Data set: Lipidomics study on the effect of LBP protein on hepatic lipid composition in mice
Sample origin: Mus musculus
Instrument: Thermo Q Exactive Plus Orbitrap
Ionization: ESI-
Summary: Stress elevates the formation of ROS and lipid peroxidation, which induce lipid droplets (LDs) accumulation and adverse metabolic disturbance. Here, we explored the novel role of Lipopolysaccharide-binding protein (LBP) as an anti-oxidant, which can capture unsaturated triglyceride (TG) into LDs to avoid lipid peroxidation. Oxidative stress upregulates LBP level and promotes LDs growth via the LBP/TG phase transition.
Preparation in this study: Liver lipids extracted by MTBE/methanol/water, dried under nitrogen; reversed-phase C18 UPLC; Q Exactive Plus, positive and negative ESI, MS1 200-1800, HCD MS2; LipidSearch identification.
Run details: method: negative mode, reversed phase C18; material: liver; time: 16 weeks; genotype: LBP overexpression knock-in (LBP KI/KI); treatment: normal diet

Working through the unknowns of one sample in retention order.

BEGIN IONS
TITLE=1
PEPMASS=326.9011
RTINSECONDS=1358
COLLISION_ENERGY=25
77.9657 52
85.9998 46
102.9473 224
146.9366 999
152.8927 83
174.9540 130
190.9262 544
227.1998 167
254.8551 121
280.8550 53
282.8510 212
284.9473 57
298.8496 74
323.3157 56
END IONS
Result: Likely inorganic or metal-containing ion. Confidence 0.80.

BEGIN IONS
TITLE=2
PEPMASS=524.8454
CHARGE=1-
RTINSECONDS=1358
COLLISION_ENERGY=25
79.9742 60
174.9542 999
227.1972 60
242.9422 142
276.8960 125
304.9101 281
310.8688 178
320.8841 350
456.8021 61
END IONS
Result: Likely inorganic or metal-containing ion. Confidence 0.80.

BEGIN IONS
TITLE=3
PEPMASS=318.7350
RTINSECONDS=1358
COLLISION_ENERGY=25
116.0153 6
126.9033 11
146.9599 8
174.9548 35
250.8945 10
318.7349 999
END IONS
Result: Likely inorganic or metal-containing ion. Confidence 0.80.
